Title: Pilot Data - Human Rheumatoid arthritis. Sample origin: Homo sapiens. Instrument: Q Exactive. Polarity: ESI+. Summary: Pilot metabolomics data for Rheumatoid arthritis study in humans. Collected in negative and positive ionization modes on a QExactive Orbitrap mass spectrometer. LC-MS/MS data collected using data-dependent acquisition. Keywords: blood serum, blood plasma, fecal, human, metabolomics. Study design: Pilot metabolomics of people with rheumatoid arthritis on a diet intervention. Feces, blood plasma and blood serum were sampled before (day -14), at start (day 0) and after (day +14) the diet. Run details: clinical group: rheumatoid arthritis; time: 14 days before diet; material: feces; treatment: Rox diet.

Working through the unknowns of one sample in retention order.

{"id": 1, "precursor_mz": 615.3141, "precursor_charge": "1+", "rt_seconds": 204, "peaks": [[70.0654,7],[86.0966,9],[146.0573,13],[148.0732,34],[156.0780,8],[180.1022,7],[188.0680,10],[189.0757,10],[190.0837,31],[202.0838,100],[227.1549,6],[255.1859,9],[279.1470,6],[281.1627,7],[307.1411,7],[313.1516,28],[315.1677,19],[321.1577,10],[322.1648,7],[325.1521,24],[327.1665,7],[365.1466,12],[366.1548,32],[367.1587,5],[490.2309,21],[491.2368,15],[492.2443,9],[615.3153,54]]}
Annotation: Main product ions: 490.2309 C26H33N3NaO5+, 202.0838 C10H13NNaO2+, 190.0837 C9H13NNaO2+, 148.0732 C7H11NNaO+. Tentatively Urobilinogen, CCC1=C(C)C(Cc2[nH]c(Cc3[nH]c(CC4NC(=O)C(C)=C4CC)c(C)c3CCC(=O)O)c(CCC(=O)O)c2C)NC1=O (C33H44N4O6, [M+Na]+). Class: Tetrapyrroles and derivatives. Confidence 0.64.
Ranked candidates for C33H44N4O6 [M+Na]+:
  0.64 Urobilinogen, CCC1=C(C)C(Cc2[nH]c(Cc3[nH]c(CC4NC(=O)C(C)=C4CC)c(C)c3CCC(=O)O)c(CCC(=O)O)c2C)NC1=O
  0.04 CCC1=C(C)C(Cc2[nH]c(Cc3[nH]c(CC4NC(=O)C(CC)=C4C)c(C)c3CCC(=O)O)c(CCC(=O)O)c2C)NC1=O
  0.32 something else

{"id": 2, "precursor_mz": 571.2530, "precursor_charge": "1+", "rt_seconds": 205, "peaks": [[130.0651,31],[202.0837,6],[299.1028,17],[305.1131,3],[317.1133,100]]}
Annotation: Assigned ions: 317.1133 C16H17N2O5+, 299.1028 C16H15N2O4+, 130.0651 C9H8N+. Likely formula C32H34N4O6 ([M+H]+, ion C32H35N4O6+). Confidence 0.80.

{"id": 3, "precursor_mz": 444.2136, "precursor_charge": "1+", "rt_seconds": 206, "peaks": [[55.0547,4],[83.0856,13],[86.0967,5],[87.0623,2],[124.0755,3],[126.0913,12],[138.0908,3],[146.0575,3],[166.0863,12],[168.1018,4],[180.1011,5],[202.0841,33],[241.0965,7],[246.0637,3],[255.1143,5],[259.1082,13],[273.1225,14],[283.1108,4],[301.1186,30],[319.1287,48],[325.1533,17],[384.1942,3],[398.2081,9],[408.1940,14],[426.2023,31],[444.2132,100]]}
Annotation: Neutral losses: H2O to 426.2023, 2 H2O to 408.1940, CH2O2 to 398.2081. Fragments: 426.2023 C23H28N3O5+, 319.1287 C16H19N2O5+, 301.1186 C16H17N2O4+, 273.1225 C15H17N2O3+. Likely formula C23H29N3O6 ([M+H]+, ion C23H30N3O6+). Confidence 0.79.

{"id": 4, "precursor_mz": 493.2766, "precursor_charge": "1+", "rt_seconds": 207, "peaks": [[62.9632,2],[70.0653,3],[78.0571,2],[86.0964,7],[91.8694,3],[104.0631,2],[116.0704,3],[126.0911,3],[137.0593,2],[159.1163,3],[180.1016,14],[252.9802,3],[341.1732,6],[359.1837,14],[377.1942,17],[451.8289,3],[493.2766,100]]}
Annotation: By mass alone: 159.1163 C12H15+, 126.0911 C7H12NO+, 116.0704 C5H10NO2+, 86.0964 C5H12N+, 70.0653 C4H8N+. Possible markers: 86.0964 (leucine or isoleucine immonium), 70.0653 (proline immonium).

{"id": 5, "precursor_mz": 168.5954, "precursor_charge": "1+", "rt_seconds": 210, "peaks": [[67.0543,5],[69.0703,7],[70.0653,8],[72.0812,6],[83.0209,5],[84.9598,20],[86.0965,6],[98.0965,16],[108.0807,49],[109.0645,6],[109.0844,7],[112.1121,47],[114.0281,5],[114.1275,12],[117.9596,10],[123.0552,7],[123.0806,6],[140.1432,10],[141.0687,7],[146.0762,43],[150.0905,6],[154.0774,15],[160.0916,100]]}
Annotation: Not annotated.

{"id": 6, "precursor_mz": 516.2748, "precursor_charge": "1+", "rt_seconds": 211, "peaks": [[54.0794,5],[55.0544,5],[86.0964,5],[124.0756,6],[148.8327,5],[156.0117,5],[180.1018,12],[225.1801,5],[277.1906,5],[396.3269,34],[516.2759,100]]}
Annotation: Ion formula probably C27H43NNaO5S+. This ion alone may not settle the call.

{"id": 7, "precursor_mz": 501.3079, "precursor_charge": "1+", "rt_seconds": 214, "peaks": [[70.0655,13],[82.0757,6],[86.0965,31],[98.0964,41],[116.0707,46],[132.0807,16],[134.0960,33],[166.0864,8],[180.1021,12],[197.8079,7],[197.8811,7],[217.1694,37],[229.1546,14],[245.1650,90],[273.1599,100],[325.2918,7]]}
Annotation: By mass alone: 134.0960 C9H12N+, 132.0807 C9H10N+, 116.0707 C5H10NO2+, 98.0964 C6H12N+, 86.0965 C5H12N+, 70.0655 C4H8N+. Possible markers: 86.0965 (leucine or isoleucine immonium).

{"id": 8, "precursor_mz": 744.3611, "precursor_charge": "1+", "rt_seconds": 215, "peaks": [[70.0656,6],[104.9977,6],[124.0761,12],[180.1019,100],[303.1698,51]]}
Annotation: By mass alone: 124.0761 C7H10NO+, 70.0656 C4H8N+.

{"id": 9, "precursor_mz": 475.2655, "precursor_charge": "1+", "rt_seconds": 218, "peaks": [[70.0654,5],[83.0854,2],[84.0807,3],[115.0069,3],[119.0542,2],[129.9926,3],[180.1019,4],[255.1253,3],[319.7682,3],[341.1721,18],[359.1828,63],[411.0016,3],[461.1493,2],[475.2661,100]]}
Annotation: By mass alone: 70.0654 C4H8N+. Tentative formulas, best first: C22H39N2O9+ (66% of fragment height).

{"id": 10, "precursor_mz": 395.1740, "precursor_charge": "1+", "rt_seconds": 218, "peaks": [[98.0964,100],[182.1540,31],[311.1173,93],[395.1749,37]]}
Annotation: Fragments: 311.1173 C13H19N4O3S+, 182.1540 C11H20NO+, 98.0964 C6H12N+. [M+H]+ of C18H26N4O4S, probably CC(C)CC(=O)N1CCCC(COc2cccc3c2C(N)=NS(=O)(=O)N3)C1. Class: Pyrrolidines. Confidence 0.73.
Ranked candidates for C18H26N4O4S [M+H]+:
  0.73 CC(C)CC(=O)N1CCCC(COc2cccc3c2C(N)=NS(=O)(=O)N3)C1
  0.03 CCCCC(=O)N1CCCC(COc2cccc3c2C(N)=NS(=O)(=O)N3)C1
  0.24 something else

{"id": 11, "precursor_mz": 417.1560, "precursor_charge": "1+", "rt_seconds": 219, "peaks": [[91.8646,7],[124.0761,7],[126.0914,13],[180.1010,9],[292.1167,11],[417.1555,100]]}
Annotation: Tentatively CC(C)CC(=O)N1CCCC(COc2cccc3c2C(N)=NS(=O)(=O)N3)C1 (C18H26N4O4S, [M+Na]+). Class: Pyrrolidines. This ion alone may not settle the call. Confidence 0.70.

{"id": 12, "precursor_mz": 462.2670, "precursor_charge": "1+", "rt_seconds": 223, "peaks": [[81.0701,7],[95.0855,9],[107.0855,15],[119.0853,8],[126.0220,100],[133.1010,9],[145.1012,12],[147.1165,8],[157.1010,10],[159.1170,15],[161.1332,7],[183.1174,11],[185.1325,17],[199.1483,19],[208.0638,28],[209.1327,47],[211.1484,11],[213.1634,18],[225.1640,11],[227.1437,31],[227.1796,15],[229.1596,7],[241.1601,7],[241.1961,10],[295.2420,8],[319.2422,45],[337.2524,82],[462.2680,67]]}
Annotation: Peaks explained: 337.2524 C24H33O+, 209.1327 C16H17+, 126.0220 C2H8NO3S+. Ion formula probably C26H40NO4S+. Confidence 0.64.

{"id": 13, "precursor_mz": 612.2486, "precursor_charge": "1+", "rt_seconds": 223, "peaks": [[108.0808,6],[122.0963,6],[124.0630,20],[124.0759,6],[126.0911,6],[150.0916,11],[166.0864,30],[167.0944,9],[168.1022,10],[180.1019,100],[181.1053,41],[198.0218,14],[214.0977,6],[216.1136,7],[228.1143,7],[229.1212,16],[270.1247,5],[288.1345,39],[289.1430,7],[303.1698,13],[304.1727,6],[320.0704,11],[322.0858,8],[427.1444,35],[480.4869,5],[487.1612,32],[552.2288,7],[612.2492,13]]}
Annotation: By mass alone: 168.1022 C9H14NO2+, 150.0916 C9H12NO+, 126.0911 C7H12NO+, 124.0759 C7H10NO+, 122.0963 C8H12N+, 108.0808 C7H10N+.

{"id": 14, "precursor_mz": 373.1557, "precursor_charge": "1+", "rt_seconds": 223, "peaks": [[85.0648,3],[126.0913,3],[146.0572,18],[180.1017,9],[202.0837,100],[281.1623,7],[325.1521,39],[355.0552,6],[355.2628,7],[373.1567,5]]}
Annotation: Neutral losses: CH4S to 325.1521. Tentative formulas, best first: C18H26N2NaO3S+ (66% of fragment height).

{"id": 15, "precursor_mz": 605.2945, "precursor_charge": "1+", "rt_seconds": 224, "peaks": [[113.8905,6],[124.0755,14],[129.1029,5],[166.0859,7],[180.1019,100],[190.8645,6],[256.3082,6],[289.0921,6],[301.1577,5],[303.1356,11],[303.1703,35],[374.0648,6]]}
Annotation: Fragments: 303.1703 C17H23N2O3+, 289.0921 C13H13N4O4+, 180.1019 C10H14NO2+, 166.0859 C9H12NO2+, 129.1029 C6H13N2O+, 124.0755 C7H10NO+. Likely formula C33H40N4O7 ([M+H]+, ion C33H41N4O7+). Class: Tetrapyrroles and derivatives. Confidence 0.87.
